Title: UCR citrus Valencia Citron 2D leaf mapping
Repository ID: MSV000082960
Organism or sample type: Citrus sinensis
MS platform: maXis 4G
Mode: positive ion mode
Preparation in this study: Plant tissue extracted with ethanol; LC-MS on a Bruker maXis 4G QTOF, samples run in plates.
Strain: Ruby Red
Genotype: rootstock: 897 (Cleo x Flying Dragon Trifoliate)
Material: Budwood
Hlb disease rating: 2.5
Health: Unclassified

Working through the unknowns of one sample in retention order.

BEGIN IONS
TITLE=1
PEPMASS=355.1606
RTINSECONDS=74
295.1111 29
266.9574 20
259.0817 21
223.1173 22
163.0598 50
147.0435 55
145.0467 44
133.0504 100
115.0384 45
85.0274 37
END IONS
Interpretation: Ion formula probably C14H27O10+.
Peak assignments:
- 85.0274 C4H5O2+
- 115.0384 C5H7O3+
- 133.0504 C5H9O4+
- 147.0435 C9H7O2+
- 163.0598 C6H11O5+ (loss of C8H16O5)
- 223.1173 C9H19O6+ (loss of C5H8O4)
- 259.0817 C11H15O7+ (loss of C3H12O3)
Structure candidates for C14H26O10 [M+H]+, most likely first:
- CCCOC1OC(COC2OCC(O)C(O)C2O)C(O)C(O)C1O, p=0.14
- CC(C)OC1OC(COC2OCC(O)C(O)C2O)C(O)C(O)C1O, p=0.06
- CCCOC1OC(CO)C(O)C(O)C1OC1OCC(O)C(O)C1O, p=0.06
- other, p=0.74

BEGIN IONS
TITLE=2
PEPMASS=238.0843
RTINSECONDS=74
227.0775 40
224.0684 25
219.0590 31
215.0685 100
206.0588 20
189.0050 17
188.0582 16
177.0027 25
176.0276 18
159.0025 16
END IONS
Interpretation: Losses from the precursor: CH4O to 206.0588. Formula: undetermined. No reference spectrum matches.

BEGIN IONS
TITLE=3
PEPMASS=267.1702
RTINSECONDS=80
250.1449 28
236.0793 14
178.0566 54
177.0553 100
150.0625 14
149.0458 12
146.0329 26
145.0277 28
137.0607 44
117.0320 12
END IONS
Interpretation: Ion formula probably C14H23N2O3+. Much of the strong signal is not assigned to this ion.

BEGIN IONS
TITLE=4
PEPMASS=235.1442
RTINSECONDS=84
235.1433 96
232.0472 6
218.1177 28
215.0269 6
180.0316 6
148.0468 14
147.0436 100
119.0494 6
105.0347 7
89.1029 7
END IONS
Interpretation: Likely Coumaroyl putrescin, NCCCCNC(=O)C=Cc1ccc(O)cc1 (C13H18N2O2, [M+H]+). A better scan would help confirm this.
Peak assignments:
- 105.0347 C7H5O+ (loss of C6H14N2O)
- 119.0494 C8H7O+ (*C=Cc1ccc(O)cc1)
- 147.0436 C9H7O2+ coumaroyl acylium
- 218.1177 C13H16NO2+ (loss of NH3)
- 235.1433 C13H19N2O2+ (precursor)
Structure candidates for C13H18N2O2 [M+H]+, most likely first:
- Coumaroyl putrescin, NCCCCNC(=O)C=Cc1ccc(O)cc1, p=0.83
- other, p=0.17

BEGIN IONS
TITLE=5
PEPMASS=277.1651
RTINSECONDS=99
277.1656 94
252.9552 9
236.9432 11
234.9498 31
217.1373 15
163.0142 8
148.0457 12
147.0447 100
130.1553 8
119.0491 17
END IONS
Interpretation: [M+H]+ of C14H20N4O2; probably Coumaroyl agmatine, NC(N)=NCCCCNC(=O)C=Cc1ccc(O)cc1 or a near isomer.
Peak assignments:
- 119.0491 C8H7O+ (loss of C6H14N4O)
- 147.0447 C9H7O2+ (loss of C5H14N4)
- 277.1656 C14H21N4O2+ (precursor)
Structure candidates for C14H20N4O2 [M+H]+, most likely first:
- Coumaroyl agmatine, NC(N)=NCCCCNC(=O)C=Cc1ccc(O)cc1, p=0.43
- other, p=0.57

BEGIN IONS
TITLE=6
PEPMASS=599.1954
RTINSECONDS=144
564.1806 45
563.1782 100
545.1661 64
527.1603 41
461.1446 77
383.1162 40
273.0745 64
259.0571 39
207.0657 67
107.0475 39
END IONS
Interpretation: [M+H]+ of C27H34O15; a weak lead is Phloretin + C-Hex, C-Hex, O=C(CCc1ccc(O)cc1)c1c(O)c(C2OC(CO)C(O)C(O)C2O)c(O)c(C2OC(CO)C(O)C(O)C2O)c1O or something close to it.
Peak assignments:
- 107.0475 C7H7O+
- 207.0657 C11H11O4+
- 259.0571 C14H11O5+
- 273.0745 C15H13O5+
- 383.1162 C14H23O12+
- 461.1446 C23H25O10+ (loss of C4H10O5)
- 545.1661 C27H29O12+ (loss of 3 H2O)
- 563.1782 C27H31O13+ (loss of 2 H2O)
Structure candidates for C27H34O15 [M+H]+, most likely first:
- Phloretin + C-Hex, C-Hex, O=C(CCc1ccc(O)cc1)c1c(O)c(C2OC(CO)C(O)C(O)C2O)c(O)c(C2OC(CO)C(O)C(O)C2O)c1O, p=0.43
- O=C(CCc1cc(C2OC(CO)C(O)C(O)C2O)c(O)c(C2OC(CO)C(O)C(O)C2O)c1)c1c(O)cc(O)cc1O, p=0.08
- other, p=0.49

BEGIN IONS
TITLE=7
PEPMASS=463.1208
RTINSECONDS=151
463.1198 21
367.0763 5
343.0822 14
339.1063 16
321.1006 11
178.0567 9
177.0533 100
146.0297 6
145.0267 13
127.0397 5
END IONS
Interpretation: The ion is C22H23O11+. A better scan would help confirm this.
Peak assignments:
- 127.0397 C6H7O3+
- 145.0267 C9H5O2+
- 177.0533 C10H9O3+
- 339.1063 C16H19O8+ (loss of C6H4O3)
- 343.0822 C18H15O7+ (loss of C4H8O4)
- 463.1198 C22H23O11+ (precursor)

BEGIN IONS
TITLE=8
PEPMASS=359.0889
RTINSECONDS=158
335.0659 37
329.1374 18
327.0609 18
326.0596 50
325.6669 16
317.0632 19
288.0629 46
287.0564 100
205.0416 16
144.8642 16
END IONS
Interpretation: Ion formula probably C20H16NaO5+. Another ion of the same compound would help confirm this. Much of the strong signal is not assigned to this ion.

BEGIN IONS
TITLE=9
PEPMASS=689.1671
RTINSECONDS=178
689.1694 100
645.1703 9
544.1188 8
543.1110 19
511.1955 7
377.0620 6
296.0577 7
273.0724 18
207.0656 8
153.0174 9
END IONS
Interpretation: Ion formula probably C30H34NaO17+.
Peak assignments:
- 153.0174 C7H5O4+
- 207.0656 C11H11O4+
- 273.0724 C13H14NaO5+
- 689.1694 C30H34NaO17+ (precursor)

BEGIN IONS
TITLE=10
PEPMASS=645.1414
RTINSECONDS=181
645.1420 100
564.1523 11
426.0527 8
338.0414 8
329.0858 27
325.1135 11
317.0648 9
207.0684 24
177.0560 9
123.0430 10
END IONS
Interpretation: Ion formula probably C28H30NaO16+.
Peak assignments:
- 123.0430 C7H7O2+
- 325.1135 C12H21O10+
- 645.1420 C28H30NaO16+ (precursor)

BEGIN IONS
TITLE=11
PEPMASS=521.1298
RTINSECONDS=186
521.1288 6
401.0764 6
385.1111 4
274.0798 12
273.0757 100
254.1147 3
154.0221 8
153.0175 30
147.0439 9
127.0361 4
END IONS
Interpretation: [M+H]+ of C24H24O13; a weak lead is O=C(O)CC(=O)OCC1OC(Oc2cc(O)c3c(c2)OC(c2ccc(O)cc2)CC3=O)C(O)C(O)C1O or something close to it.
Peak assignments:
- 147.0439 C9H7O2+
- 153.0175 C7H5O4+
- 273.0757 C15H13O5+
- 385.1111 C17H21O10+ (loss of C7H4O3)
- 521.1288 C24H25O13+ (precursor)
Structure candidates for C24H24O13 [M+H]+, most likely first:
- O=C(O)CC(=O)OCC1OC(Oc2cc(O)c3c(c2)OC(c2ccc(O)cc2)CC3=O)C(O)C(O)C1O, p=0.56
- O=C(O)CC(=O)OCC1OC(OC2=C(c3ccc(O)cc3)OC3C=C(O)C=C(O)C3=C2)C(O)C(O)C1O, p=0.06
- other, p=0.38

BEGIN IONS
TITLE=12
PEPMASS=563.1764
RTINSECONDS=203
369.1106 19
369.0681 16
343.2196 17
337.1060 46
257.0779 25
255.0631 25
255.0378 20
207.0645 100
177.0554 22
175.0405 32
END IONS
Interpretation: Ion formula probably C27H31O13+.
Peak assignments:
- 177.0554 C10H9O3+
- 207.0645 C11H11O4+
- 255.0631 C15H11O4+
- 257.0779 C15H13O4+
- 337.1060 C20H17O5+
- 369.0681 C12H17O13+ (loss of C15H14)
- 369.1106 C24H17O4+ (loss of C3H14O9)

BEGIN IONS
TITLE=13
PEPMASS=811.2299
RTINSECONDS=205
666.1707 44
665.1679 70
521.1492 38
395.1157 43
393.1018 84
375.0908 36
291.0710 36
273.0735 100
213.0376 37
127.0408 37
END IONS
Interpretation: Ion formula probably C36H43O21+.
Peak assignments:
- 213.0376 C9H9O6+
- 273.0735 C15H13O5+
- 291.0710 C11H15O9+
- 375.0908 C15H19O11+
- 393.1018 C15H21O12+
- 395.1157 C15H23O12+
- 521.1492 C21H29O15+
- 665.1679 C30H33O17+ (loss of C6H10O4)

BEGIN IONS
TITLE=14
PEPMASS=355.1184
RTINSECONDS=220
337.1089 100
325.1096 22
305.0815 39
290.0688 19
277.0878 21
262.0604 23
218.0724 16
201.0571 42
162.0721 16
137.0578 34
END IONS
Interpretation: Likely formula C20H18O6 ([M+H]+, ion C20H19O6+).
Peak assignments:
- 277.0878 C18H13O3+ (loss of C2H6O3)
- 305.0815 C19H13O4+ (loss of CH6O2)
- 337.1089 C20H17O5+ (loss of H2O)

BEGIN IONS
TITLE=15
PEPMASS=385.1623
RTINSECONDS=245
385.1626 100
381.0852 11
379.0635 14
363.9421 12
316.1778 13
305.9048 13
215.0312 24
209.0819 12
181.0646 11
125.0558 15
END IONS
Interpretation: Ion formula probably C20H26NaO6+.

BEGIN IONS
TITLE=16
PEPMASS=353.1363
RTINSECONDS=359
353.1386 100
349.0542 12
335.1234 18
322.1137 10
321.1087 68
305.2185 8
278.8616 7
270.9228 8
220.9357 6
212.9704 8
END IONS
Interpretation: Ion formula probably C19H22NaO5+.
Peak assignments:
- 321.1087 C18H18NaO4+ (loss of CH4O)
- 335.1234 C19H20NaO4+ (loss of H2O)
- 353.1386 C19H22NaO5+ (precursor)

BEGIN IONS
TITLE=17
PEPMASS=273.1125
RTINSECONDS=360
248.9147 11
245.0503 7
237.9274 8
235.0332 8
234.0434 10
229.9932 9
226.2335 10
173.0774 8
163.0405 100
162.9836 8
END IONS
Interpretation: Ion formula probably C16H17O4+. A better scan would help confirm this.

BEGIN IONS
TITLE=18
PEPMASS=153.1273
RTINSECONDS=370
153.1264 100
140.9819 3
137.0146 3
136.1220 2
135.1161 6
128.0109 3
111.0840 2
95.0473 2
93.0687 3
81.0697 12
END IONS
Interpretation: Likely formula C10H16O ([M+H]+, ion C10H17O+).
Peak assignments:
- 81.0697 C6H9+ (loss of C4H8O)
- 93.0687 C7H9+ (loss of C3H8O)
- 135.1161 C10H15+ (loss of H2O)
- 153.1264 C10H17O+ (precursor)
Structure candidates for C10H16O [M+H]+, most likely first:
- Thujone, CC1C(=O)CC2(C(C)C)CC12, p=0.38
- Carveol, C=C(C)C1CC=C(C)C(O)C1, p=0.14
- Piperitone, CC1=CC(=O)C(C(C)C)CC1, p=0.10
- other, p=0.38

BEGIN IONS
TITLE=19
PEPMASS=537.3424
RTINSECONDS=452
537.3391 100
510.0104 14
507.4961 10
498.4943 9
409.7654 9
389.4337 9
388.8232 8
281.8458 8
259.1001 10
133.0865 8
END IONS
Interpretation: Ion formula probably C28H50NaO8+. Another ion of the same compound would help confirm this.

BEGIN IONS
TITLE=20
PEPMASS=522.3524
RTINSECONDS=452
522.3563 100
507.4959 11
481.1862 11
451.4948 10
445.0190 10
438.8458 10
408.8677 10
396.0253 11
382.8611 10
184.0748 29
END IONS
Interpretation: The ion is C26H53NO7P+. A better scan would help confirm this.

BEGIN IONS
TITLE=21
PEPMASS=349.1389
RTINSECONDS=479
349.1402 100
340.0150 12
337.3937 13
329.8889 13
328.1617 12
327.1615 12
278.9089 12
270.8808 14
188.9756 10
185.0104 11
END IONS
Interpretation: Ion formula probably C20H22NaO4+. Another ion of the same compound would help confirm this.

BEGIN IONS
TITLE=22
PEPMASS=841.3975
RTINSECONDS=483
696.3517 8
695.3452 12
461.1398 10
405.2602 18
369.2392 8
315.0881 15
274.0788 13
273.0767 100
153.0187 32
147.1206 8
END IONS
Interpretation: Ion formula probably C45H61O15+.
Peak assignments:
- 153.0187 C7H5O4+
- 273.0767 C15H13O5+
- 315.0881 C17H15O6+
- 369.2392 C24H33O3+
- 695.3452 C39H51O11+ (loss of C6H10O4)
